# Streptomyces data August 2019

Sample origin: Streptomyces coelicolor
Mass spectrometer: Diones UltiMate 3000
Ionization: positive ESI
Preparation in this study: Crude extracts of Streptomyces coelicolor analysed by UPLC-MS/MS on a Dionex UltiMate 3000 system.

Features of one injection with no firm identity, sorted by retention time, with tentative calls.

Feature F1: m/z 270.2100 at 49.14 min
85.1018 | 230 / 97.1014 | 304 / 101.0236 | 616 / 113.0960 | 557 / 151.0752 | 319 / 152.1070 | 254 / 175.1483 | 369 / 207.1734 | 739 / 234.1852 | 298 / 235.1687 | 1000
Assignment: Not annotated.

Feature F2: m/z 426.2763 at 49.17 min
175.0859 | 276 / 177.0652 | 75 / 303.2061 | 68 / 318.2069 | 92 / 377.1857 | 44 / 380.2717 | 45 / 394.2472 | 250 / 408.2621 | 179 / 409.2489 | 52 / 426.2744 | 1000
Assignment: Ion formula probably C25H36N3O3+. A better scan would help confirm this. (p = 0.67).
Peak formulas, by exact mass: 426.2744 = C25H36N3O3+ (precursor); 409.2489 = C25H33N2O3+; 408.2621 = C25H34N3O2+; 394.2472 = C24H32N3O2+; 318.2069 = C19H28NO3+; 303.2061 = C18H27N2O2+; 177.0652 = C9H9N2O2+; 175.0859 = C10H11N2O+

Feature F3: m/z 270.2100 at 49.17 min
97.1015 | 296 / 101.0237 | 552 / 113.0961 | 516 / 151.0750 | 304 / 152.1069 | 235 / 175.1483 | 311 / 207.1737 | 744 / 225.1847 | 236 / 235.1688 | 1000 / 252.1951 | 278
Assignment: Unknown.

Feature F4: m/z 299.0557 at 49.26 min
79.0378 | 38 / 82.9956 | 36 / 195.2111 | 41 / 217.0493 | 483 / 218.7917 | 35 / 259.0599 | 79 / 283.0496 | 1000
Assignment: Ion formula probably C16H11O6+. Another ion of the same compound would help confirm this. Some main peaks are unassigned, so the spectrum may be mixed.

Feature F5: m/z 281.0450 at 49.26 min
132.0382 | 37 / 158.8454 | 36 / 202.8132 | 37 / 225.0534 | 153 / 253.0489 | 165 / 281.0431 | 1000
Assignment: C16H9O5+; most likely C16H8O5 as [M+H]+. No structure assigned. (p = 0.74).
Peak formulas, by exact mass: 281.0431 = C16H9O5+ (precursor); 253.0489 = C15H9O4+; 225.0534 = C14H9O3+

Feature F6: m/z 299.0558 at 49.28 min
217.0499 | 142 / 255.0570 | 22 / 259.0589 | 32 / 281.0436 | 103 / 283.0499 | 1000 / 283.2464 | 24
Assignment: Ion formula probably C16H11O6+. Another ion of the same compound would help confirm this. Some main peaks are unassigned, so the spectrum may be mixed.

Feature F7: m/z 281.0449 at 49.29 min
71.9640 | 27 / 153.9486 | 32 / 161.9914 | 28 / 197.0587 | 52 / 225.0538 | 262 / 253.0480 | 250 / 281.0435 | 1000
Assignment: The ion is C16H9O5+. A better scan would help confirm this. (p = 0.96).
Peak formulas, by exact mass: 281.0435 = C16H9O5+ (precursor); 253.0480 = C15H9O4+; 225.0538 = C14H9O3+; 197.0587 = C13H9O2+

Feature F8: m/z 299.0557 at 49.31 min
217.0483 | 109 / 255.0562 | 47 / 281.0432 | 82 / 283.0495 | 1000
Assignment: Ion formula probably C16H11O6+. Another ion of the same compound would help confirm this. Some main peaks are unassigned, so the spectrum may be mixed.

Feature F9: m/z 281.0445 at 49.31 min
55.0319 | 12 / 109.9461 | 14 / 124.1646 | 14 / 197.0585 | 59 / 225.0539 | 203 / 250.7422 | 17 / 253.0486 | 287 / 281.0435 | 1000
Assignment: The ion is C16H9O5+. A better scan would help confirm this. (p = 0.96).
Peak formulas, by exact mass: 281.0435 = C16H9O5+ (precursor); 253.0486 = C15H9O4+; 225.0539 = C14H9O3+; 197.0585 = C13H9O2+

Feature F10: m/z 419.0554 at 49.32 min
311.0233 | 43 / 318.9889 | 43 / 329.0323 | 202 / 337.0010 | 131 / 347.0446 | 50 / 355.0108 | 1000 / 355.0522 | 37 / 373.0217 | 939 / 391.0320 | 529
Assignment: Unassigned.

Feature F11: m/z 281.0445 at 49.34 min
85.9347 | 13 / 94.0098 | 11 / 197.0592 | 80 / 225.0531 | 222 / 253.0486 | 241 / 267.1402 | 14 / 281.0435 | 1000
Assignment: The ion is C16H9O5+. A better scan would help confirm this. (p = 0.96).
Peak formulas, by exact mass: 281.0435 = C16H9O5+ (precursor); 253.0486 = C15H9O4+; 225.0531 = C14H9O3+; 197.0592 = C13H9O2+

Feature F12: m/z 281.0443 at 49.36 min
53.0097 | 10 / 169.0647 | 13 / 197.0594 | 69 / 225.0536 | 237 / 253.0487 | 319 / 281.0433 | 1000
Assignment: The ion is C16H9O5+. A better scan would help confirm this. (p = 0.95).
Peak formulas, by exact mass: 281.0433 = C16H9O5+ (precursor); 253.0487 = C15H9O4+; 225.0536 = C14H9O3+; 197.0594 = C13H9O2+

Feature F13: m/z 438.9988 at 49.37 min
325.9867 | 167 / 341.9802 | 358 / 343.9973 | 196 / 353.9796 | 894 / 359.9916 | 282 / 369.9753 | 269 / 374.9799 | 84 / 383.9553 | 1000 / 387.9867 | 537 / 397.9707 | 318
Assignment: Likely inorganic or metal-containing ion. (p = 0.80)

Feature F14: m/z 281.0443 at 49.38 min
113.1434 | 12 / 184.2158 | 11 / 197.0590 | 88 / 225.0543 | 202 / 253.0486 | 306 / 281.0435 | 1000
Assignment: The ion is C16H9O5+. A better scan would help confirm this. (p = 0.95).
Peak formulas, by exact mass: 281.0435 = C16H9O5+ (precursor); 253.0486 = C15H9O4+; 225.0543 = C14H9O3+; 197.0590 = C13H9O2+

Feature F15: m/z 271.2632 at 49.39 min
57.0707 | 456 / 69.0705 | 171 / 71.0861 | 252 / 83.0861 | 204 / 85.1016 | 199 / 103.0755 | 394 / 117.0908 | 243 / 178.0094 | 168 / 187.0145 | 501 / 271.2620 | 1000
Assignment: C17H35O2+; most likely C17H34O2 as [M+H]+. No structure assigned. Class: Fatty Acyls. (p = 0.95).
Peak formulas, by exact mass: 271.2620 = C17H35O2+ (precursor); 117.0908 = C6H13O2+; 103.0755 = C5H11O2+; 85.1016 = C6H13+; 83.0861 = C6H11+; 71.0861 = C5H11+; 69.0705 = C5H9+; 57.0707 = C4H9+
Ranked candidates for C17H34O2 [M+H]+: Methyl hexadecanoate, CCCCCCCCCCCCCCCC(=O)OC: 37%; something else: 63%
